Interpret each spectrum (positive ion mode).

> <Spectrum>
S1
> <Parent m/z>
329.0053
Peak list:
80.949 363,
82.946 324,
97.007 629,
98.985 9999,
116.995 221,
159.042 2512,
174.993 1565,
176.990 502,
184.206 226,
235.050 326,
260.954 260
Tentative composition C9H19Cl3O4P+. What was isolated is the M+2 isotope of that ion. Eluted at 211 s. Collision energy 27.5.

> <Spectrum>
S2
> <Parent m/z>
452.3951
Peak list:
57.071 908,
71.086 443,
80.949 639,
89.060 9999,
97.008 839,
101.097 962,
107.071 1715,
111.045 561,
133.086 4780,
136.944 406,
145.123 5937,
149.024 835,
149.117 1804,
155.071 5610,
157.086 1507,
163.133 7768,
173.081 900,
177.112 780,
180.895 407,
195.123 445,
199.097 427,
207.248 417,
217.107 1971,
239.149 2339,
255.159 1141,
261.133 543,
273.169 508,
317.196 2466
C24H54NO6+; most likely C24H50O6 as [M+NH4]+. No structure assigned. The spectrum may be mixed. Eluted at 211 s. Collision energy 27.5.
Structure candidates for C24H50O6 [M+NH4]+, most likely first: CCCCCCCCCCCCCCOCCOCCOCCOCCOCCO, p=0.19; CCCCCCCCCCOCCOCCOCCOCCOCCOCCCC, p=0.09; something else, p=0.72
Assigned peaks: m/z 195.123 C8H19O5+; m/z 173.081 C8H13O4+; m/z 163.133 C8H19O3+; m/z 157.086 C8H13O3+; m/z 155.071 C8H11O3+; m/z 149.117 C7H17O3+; m/z 145.123 C8H17O2+; m/z 111.045 C6H7O2+; m/z 107.071 C4H11O3+; m/z 101.097 C6H13O+; m/z 71.086 C5H11+; m/z 57.071 C4H9+

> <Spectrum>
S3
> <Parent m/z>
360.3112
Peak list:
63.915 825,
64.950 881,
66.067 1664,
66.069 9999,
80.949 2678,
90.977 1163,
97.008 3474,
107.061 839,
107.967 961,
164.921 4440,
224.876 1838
Tentative composition C20H42NO4+. This ion alone may not settle the call. Eluted at 214 s. Collision energy 27.5.

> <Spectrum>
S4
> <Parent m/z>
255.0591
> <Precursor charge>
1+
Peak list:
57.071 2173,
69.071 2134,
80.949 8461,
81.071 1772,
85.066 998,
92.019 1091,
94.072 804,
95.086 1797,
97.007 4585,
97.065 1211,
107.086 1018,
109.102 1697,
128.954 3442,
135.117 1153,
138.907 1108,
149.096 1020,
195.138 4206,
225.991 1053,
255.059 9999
Unassigned. Eluted at 214 s. Collision energy 27.5.

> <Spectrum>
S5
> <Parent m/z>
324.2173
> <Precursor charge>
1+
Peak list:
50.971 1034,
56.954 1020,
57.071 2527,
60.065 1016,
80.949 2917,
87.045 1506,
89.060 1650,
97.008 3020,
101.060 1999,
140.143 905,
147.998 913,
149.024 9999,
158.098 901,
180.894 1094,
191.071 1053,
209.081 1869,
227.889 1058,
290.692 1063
C18H30NO4+; most likely C18H26O4 as [M+NH4]+. No structure assigned. Likely class: Benzene and substituted derivatives. This scan alone may not settle the call. Eluted at 216 s. Collision energy 27.5.
Assigned peaks: m/z 209.081 C11H13O4+; m/z 149.024 C8H5O3+; m/z 101.060 C5H9O2+; m/z 87.045 C4H7O2+; m/z 57.071 C4H9+

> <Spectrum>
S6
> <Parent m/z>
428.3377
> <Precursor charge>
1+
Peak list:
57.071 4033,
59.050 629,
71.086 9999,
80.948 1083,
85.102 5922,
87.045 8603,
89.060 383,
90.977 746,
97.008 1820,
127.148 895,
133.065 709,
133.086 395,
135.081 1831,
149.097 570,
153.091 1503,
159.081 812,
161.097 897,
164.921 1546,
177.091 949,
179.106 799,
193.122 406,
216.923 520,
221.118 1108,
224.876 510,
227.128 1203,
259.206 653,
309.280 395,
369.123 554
C24H46NO5+; most likely C24H42O5 as [M+NH4]+. No structure assigned. Eluted at 216 s. Collision energy 27.5.
Assigned peaks: m/z 227.128 C12H19O4+; m/z 221.118 C13H17O3+; m/z 193.122 C12H17O2+; m/z 177.091 C11H13O2+; m/z 161.097 C11H13O+; m/z 159.081 C11H11O+; m/z 153.091 C9H13O2+; m/z 149.097 C10H13O+; m/z 135.081 C9H11O+; m/z 133.065 C9H9O+; m/z 127.148 C9H19+; m/z 87.045 C4H7O2+; m/z 85.102 C6H13+; m/z 71.086 C5H11+; m/z 59.050 C3H7O+; m/z 57.071 C4H9+

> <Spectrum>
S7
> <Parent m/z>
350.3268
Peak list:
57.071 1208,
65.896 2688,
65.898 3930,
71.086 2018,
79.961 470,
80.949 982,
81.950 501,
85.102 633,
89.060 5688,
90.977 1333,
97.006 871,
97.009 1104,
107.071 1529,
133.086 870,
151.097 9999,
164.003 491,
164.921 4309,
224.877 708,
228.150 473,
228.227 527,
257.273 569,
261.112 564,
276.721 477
C19H44NO4+; most likely C19H40O4 as [M+NH4]+. No structure assigned. Likely class: Organooxygen compounds. Eluted at 216 s. Collision energy 27.5.
Structure candidates for C19H40O4 [M+NH4]+, most likely first: 2-[2-(2-tridecoxyethoxy)ethoxy]ethanol, CCCCCCCCCCCCCOCCOCCOCCO, p=0.49; 2-[2-(2-tridecan-2-yloxyethoxy)ethoxy]ethanol, CCCCCCCCCCCC(C)OCCOCCOCCO, p=0.05; something else, p=0.46
Assigned peaks: m/z 151.097 C6H15O4+; m/z 107.071 C4H11O3+; m/z 85.102 C6H13+; m/z 71.086 C5H11+; m/z 57.071 C4H9+

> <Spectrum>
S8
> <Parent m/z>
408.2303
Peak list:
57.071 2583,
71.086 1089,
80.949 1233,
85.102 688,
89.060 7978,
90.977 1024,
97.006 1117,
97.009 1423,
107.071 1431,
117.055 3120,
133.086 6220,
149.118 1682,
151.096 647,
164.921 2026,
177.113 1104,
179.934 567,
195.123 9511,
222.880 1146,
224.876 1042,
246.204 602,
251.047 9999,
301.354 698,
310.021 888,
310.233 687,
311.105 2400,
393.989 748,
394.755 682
Low-mass fragments fit 149.118 C7H17O3+, 133.086 C6H13O3+, 117.055 C5H9O3+, 107.071 C4H11O3+, 89.060 C4H9O2+, 85.102 C6H13+, 71.086 C5H11+, 57.071 C4H9+. The spectrum may be mixed. Eluted at 216 s. Collision energy 27.5.

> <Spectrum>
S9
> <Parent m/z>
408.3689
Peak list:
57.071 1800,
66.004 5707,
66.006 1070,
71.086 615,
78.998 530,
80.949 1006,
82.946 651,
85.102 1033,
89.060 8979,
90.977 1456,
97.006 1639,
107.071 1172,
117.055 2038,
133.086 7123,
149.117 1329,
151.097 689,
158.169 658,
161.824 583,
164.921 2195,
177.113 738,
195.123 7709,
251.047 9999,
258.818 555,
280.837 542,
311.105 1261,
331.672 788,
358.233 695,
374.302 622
Tentative composition C22H50NO5+. The spectrum may be mixed. Eluted at 217 s. Collision energy 27.5.
Structure candidates for C22H46O5 [M+NH4]+, most likely first: 2-[2-[2-(2-tetradecoxyethoxy)ethoxy]ethoxy]ethanol, CCCCCCCCCCCCCCOCCOCCOCCOCCO, p=0.39; CCCCCCCCCCCCC(C)OCCOCCOCCOCCO (in silico), p=0.03; something else, p=0.58
Assigned peaks: m/z 195.123 C8H19O5+; m/z 151.097 C6H15O4+; m/z 149.117 C7H17O3+; m/z 117.055 C5H9O3+; m/z 107.071 C4H11O3+; m/z 85.102 C6H13+; m/z 71.086 C5H11+; m/z 57.071 C4H9+

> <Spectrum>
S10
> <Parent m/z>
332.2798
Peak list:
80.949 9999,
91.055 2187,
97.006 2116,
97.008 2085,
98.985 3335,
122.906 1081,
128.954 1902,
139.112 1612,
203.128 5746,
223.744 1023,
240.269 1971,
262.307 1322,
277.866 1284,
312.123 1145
Composition C18H38NO4+; not identified further. This scan alone may not settle the call. Some main peaks are unassigned, so the spectrum may be mixed. Eluted at 218 s. Collision energy 27.5.

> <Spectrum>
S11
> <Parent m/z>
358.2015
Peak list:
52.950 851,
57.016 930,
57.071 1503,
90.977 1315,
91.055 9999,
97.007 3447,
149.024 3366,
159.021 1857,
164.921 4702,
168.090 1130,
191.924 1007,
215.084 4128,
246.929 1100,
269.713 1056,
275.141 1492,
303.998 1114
Tentative composition C21H28NO4+. This spectrum alone may not be enough to confirm it. Some main peaks are unassigned, so the spectrum may be mixed. Eluted at 218 s. Collision energy 27.5.

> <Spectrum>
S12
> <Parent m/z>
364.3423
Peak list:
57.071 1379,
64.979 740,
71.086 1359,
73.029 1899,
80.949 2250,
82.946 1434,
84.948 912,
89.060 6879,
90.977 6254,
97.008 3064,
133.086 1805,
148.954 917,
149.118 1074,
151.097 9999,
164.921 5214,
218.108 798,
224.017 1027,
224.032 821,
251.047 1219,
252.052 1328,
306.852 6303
Tentatively 2-[2-(2-tetradecoxyethoxy)ethoxy]ethanol, CCCCCCCCCCCCCCOCCOCCOCCO or a related isomer (C20H42O4, [M+NH4]+). Some main peaks are unassigned, so the spectrum may be mixed. Eluted at 219 s. Collision energy 27.5.

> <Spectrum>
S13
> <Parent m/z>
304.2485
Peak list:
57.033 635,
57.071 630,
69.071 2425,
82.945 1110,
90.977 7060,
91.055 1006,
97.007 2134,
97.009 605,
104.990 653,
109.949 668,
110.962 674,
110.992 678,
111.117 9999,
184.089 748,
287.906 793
[M+NH4]+ of C16H30O4, probably 2,2,4-Trimethyl-1,3-pentadienol diisobutyrate, CC(C)C(=O)OCC(C)(C)C(OC(=O)C(C)C)C(C)C. Likely class: Carboxylic acids and derivatives. This scan alone may not settle the call. Eluted at 220 s. Collision energy 27.5.
Structure candidates for C16H30O4 [M+NH4]+, most likely first: 2,2,4-Trimethyl-1,3-pentadienol diisobutyrate, CC(C)C(=O)OCC(C)(C)C(OC(=O)C(C)C)C(C)C, p=0.82; (3-butanoyloxy-2,2,4-trimethylpentyl) butanoate, CCCC(=O)OCC(C)(C)C(OC(=O)CCC)C(C)C, p=0.04; something else, p=0.14
Assigned peaks: m/z 111.117 C8H15+; m/z 91.055 C7H7+; m/z 69.071 C5H9+; m/z 57.071 C4H9+

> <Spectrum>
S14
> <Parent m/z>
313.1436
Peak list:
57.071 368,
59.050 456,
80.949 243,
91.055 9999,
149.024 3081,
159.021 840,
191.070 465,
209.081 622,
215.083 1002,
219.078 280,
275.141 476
Likely Benzyl butyl phthalate, CCCCOC(=O)c1ccccc1C(=O)OCc1ccccc1 or a close isomer (C19H20O4, [M+H]+). Likely class: Benzene and substituted derivatives. Eluted at 221 s. Collision energy 27.5.
Structure candidates for C19H20O4 [M+H]+, most likely first: Benzyl butyl phthalate, CCCCOC(=O)c1ccccc1C(=O)OCc1ccccc1, p=0.83; something else, p=0.17
Assigned peaks: m/z 209.081 C11H13O4+; m/z 191.070 C11H11O3+; m/z 149.024 C8H5O3+; m/z 91.055 C7H7+; m/z 59.050 C3H7O+

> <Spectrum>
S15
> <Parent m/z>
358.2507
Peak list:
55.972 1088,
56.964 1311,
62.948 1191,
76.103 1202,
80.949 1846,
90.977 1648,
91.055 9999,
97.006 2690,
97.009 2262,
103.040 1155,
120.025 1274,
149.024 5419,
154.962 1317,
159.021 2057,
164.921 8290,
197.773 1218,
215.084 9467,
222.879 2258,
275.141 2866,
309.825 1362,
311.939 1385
Low-mass fragments fit 103.040 C4H7O3+, 91.055 C7H7+. The spectrum may be mixed. Eluted at 222 s. Collision energy 27.5.

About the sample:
Sample origin: Homo sapiens
Instrument: Thermo Q Exactive Orbitrap
Preparation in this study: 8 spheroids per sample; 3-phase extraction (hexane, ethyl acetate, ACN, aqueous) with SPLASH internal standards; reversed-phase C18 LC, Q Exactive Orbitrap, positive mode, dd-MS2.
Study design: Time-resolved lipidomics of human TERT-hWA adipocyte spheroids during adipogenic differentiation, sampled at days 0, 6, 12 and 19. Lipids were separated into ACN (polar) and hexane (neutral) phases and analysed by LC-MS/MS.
Extract: hexane phase
Time: day 19
Treatment: adipogenic differentiation cocktail
Material: Adipocyte spheroids
Strain: TERT-hWA
Method: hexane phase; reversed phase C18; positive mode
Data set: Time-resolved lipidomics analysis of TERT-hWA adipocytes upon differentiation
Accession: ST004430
